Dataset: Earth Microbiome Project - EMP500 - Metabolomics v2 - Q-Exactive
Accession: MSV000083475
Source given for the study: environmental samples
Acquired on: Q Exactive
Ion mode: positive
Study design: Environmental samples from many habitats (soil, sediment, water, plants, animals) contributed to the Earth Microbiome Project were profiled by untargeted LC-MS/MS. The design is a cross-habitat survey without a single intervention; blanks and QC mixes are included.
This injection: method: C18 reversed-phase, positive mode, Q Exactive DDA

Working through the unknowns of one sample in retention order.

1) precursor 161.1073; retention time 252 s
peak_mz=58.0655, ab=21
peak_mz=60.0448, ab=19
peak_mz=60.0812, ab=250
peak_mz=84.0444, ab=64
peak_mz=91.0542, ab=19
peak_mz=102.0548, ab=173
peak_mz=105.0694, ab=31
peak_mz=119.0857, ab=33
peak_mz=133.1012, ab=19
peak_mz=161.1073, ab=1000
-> Assigned ions: 119.0857 C9H11+, 105.0694 C8H9+, 91.0542 C7H7+, 58.0655 C3H8N+. C10H13N2+; most likely C10H12N2 as [M+H]+. No structure assigned.

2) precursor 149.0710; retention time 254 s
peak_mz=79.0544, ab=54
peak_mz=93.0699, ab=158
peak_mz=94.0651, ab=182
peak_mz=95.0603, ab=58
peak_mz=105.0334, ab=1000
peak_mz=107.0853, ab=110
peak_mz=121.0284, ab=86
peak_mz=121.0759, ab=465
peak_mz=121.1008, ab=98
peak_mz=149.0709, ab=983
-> Fragments: 121.0759 C7H9N2+, 105.0334 C7H5O+, 95.0603 C5H7N2+, 94.0651 C6H8N+, 93.0699 C7H9+, 79.0544 C6H7+. C8H9N2O+; most likely C8H8N2O as [M+H]+. No structure assigned.
Ranked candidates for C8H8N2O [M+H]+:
- 5-methyl-1,3-dihydrobenzimidazol-2-one, Cc1ccc2[nH]c(=O)[nH]c2c1 0.28
- 4-methyl-1,3-dihydrobenzimidazol-2-one, Cc1cccc2[nH]c(=O)[nH]c12 0.05
- something else 0.67

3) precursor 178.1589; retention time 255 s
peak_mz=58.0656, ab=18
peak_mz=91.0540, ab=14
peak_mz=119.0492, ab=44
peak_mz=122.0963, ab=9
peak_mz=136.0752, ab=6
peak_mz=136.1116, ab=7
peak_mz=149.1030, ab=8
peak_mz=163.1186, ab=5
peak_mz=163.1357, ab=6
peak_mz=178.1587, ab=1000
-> Assigned ions: 91.0540 C7H7+, 58.0656 C3H8N+. Ion formula C12H20N+; adduct and structure open.

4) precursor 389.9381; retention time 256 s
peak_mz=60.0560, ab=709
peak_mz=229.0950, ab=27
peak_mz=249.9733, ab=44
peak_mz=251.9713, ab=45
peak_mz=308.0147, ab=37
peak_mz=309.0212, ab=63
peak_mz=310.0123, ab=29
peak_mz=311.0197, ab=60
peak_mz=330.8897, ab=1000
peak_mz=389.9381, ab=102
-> Tentative composition C11H12Br2N5O+. The selected precursor is its M+2 isotope peak.

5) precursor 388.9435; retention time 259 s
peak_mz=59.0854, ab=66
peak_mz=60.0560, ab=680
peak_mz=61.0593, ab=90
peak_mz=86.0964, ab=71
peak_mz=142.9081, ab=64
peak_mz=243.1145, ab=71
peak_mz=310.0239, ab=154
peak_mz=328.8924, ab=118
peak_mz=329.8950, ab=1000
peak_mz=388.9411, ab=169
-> Ion formula C11H12Br2N5O+; adduct and structure open. The selected precursor is its M+1 isotope peak.

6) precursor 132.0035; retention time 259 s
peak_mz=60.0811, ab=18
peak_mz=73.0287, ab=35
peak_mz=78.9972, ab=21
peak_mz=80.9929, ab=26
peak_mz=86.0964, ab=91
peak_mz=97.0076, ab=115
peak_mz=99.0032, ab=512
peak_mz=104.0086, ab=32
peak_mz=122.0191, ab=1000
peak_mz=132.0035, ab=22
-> Reads as magnesium adduct ion (MgC4H5O2Na+).

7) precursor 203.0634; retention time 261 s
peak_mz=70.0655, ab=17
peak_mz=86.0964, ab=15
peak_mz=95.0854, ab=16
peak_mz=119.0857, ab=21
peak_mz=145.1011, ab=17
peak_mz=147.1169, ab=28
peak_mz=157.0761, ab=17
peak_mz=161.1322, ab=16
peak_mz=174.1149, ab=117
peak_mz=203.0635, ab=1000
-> Low-mass fragments fit 157.0761 C10H9N2+.

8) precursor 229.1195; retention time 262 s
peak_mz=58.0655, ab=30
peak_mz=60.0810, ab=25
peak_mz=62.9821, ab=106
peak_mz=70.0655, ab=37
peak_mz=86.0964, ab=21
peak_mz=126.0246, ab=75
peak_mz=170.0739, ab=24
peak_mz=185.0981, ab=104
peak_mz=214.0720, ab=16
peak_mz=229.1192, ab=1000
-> Low-mass fragments fit 86.0964 C5H12N+, 70.0655 C4H8N+, 60.0810 C3H10N+, 58.0655 C3H8N+.

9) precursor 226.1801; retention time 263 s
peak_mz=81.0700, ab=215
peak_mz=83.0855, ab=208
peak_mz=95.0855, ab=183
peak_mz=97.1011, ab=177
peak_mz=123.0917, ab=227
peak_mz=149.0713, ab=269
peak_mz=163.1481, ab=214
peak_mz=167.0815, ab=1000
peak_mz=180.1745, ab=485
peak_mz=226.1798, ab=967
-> Peaks explained: 180.1745 C12H22N+, 163.1481 C12H19+, 97.1011 C7H13+, 95.0855 C7H11+, 83.0855 C6H11+, 81.0700 C6H9+. Ion formula C13H24NO2+; adduct and structure open.

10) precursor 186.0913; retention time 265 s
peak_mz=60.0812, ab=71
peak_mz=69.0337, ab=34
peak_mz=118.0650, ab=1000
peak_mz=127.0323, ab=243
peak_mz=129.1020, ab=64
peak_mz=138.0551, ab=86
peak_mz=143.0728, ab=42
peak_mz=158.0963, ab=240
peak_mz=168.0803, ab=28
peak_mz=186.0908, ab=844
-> Fragments: 158.0963 C11H12N+, 118.0650 C8H8N+. Tentatively N-(2-ethynylphenyl)cyclopropanecarboxamide, C#Cc1ccccc1NC(=O)C1CC1 (C12H11NO, [M+H]+).
Ranked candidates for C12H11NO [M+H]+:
- N-(2-ethynylphenyl)cyclopropanecarboxamide, C#Cc1ccccc1NC(=O)C1CC1 0.52
- N-(2-ethynylphenyl)but-2-enamide, C#Cc1ccccc1NC(=O)C=CC 0.09
- something else 0.39

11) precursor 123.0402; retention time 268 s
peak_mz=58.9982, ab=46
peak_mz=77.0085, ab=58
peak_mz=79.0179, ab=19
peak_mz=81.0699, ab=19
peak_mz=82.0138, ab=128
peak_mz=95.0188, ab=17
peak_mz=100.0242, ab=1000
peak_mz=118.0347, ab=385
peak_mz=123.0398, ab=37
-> Reads as magnesium adduct ion (MgC4H7N2O+).

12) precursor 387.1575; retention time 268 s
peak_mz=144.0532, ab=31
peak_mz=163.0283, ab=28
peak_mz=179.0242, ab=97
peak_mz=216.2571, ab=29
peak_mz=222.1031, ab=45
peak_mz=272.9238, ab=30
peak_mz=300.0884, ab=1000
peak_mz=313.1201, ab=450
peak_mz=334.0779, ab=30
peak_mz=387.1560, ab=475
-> Candidate ion formulas, none certain: C19H24N4O3P+ 0.11.

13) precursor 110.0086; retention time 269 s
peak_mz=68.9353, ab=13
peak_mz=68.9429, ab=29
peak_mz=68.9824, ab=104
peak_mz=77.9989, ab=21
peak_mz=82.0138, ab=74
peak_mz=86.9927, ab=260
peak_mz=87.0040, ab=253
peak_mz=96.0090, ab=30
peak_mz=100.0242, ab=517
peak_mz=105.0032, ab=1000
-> Reads as magnesium adduct ion (MgC3H4NO2+).

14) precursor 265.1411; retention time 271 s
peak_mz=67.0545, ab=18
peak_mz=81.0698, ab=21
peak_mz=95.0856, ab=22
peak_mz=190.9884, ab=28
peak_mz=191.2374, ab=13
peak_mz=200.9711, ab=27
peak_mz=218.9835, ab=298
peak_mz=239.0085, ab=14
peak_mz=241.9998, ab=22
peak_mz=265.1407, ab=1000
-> Low-mass fragments fit 95.0856 C7H11+, 81.0698 C6H9+, 67.0545 C5H7+.

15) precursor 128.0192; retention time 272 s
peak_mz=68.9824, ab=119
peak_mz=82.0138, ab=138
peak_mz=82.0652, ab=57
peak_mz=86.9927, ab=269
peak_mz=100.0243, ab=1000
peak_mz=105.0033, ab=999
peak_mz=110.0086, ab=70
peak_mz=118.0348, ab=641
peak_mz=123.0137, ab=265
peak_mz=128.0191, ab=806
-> Reads as magnesium adduct ion (MgC3H6NO3+).

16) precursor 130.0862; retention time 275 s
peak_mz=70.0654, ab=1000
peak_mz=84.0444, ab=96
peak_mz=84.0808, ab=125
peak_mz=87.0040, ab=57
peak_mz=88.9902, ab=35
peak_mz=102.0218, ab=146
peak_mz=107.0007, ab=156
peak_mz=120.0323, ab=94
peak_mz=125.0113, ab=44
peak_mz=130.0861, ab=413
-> Main product ions: 84.0808 C5H10N+, 84.0444 C4H6NO+, 70.0654 C4H8N+. C6H12NO2+; most likely C6H11NO2 as [M+H]+. No structure assigned.

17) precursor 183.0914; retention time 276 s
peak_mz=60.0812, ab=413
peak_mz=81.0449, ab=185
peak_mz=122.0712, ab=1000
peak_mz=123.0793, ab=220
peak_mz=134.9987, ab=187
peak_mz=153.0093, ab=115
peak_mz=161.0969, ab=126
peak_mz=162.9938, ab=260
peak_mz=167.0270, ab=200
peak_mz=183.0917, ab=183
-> Low-mass fragments fit 81.0449 C4H5N2+, 60.0812 C3H10N+.

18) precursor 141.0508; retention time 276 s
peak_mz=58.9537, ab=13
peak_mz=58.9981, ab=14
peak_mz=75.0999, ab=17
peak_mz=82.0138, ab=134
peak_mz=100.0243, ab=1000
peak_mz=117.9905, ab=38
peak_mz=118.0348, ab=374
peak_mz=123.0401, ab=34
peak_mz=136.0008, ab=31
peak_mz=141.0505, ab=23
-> Reads as magnesium adduct ion (MgC4H9N2O2+).

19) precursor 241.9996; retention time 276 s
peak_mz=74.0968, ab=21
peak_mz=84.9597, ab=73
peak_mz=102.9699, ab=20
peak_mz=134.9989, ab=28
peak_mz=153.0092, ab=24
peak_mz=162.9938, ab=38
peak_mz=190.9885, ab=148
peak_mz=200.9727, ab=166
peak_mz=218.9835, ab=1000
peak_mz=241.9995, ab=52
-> Reads as inorganic or metal-containing ion.

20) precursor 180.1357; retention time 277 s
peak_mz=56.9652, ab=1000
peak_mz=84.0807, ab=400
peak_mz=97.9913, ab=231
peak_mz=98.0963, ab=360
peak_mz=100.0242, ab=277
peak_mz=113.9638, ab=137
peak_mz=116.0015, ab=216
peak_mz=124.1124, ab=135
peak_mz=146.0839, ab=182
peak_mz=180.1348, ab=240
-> Low-mass fragments fit 124.1124 C8H14N+, 98.0963 C6H12N+, 84.0807 C5H10N+.

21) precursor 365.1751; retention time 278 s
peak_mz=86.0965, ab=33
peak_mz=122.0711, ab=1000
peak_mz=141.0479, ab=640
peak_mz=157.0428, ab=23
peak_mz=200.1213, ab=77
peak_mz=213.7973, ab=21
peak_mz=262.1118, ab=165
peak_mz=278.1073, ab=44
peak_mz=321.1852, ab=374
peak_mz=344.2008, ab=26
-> Candidate ion formulas, none certain: C16H25N6O2S+ 0.30. Precursor loses CO2 to 321.1852. Low-mass fragments fit 122.0711 C6H8N3+.

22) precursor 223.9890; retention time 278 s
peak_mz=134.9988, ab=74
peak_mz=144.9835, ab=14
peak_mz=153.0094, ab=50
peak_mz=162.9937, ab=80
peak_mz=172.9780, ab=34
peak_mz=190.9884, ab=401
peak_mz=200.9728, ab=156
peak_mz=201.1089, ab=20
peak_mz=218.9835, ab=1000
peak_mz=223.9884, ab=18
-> Reads as metal adduct ion.

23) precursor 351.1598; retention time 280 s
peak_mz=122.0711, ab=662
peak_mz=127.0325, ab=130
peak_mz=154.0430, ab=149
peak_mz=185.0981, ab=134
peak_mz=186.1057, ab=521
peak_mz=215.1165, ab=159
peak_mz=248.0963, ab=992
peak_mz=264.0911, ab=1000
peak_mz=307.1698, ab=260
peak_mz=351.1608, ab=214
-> Candidate ion formulas, none certain: C15H23N6O2S+ 0.25. Precursor loses CO2 to 307.1698. Low-mass fragments fit 122.0711 C6H8N3+.

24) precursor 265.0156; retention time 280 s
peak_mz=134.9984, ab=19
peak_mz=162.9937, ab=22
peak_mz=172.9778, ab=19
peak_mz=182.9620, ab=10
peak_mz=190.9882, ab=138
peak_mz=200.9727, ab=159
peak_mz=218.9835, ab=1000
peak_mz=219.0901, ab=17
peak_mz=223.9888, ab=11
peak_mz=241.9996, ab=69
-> Reads as metal adduct ion.

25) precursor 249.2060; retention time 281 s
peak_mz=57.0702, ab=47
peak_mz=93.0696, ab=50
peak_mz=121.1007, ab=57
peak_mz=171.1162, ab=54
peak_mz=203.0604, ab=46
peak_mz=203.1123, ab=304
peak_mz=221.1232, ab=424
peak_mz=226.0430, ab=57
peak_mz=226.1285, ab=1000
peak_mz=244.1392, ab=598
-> Tentative composition C13H29O4+. A better scan would help confirm this. Much of the strong signal is not assigned to this ion.

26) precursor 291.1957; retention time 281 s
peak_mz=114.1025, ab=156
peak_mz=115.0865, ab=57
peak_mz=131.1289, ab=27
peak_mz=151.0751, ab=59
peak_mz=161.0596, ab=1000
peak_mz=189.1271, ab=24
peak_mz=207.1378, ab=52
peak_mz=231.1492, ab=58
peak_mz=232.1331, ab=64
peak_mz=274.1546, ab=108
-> Fragments: 161.0596 C10H9O2+, 151.0751 C9H11O2+. Likely Octinoxate, CCCCC(CC)COC(=O)C=Cc1ccc(OC)cc1 or a close isomer (C18H26O3, [M+H]+).
Ranked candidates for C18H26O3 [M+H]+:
- Octinoxate, CCCCC(CC)COC(=O)C=Cc1ccc(OC)cc1 0.21
- octyl 3-(4-methoxyphenyl)prop-2-enoate, CCCCCCCCOC(=O)C=Cc1ccc(OC)cc1 0.15
- octan-2-yl (E)-3-(4-methoxyphenyl)prop-2-enoate, CCCCCCC(C)OC(=O)C=Cc1ccc(OC)cc1 0.04
- something else 0.60

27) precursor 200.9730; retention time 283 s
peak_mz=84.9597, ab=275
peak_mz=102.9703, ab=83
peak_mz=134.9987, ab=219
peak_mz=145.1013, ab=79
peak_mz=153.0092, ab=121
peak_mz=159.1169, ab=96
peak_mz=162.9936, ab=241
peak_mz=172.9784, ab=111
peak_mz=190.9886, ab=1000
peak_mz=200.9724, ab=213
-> Reads as calcium adduct ion (CaC8H3NO3+).

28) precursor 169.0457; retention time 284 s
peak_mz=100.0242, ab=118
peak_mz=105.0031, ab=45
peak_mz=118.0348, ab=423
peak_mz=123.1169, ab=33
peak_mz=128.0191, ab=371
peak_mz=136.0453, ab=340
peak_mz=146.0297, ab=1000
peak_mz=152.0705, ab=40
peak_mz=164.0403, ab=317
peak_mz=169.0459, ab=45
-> Reads as magnesium adduct ion (MgC5H9N2O3+).

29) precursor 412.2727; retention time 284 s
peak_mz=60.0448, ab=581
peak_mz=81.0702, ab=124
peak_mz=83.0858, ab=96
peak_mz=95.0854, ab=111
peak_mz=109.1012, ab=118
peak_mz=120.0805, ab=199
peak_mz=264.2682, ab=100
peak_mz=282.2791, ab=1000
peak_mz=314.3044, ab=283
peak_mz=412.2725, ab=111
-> Candidate ion formulas, none certain: C19H42NO6S+ 0.15. Low-mass fragments fit 120.0805 C8H10N+, 109.1012 C8H13+, 95.0854 C7H11+, 81.0702 C6H9+, 60.0448 C2H6NO+.

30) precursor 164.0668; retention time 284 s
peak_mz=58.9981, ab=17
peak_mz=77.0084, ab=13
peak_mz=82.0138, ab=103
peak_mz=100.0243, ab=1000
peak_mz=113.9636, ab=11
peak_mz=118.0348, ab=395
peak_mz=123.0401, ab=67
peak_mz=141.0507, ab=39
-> Reads as magnesium adduct ion (MgC6H10N3O+).
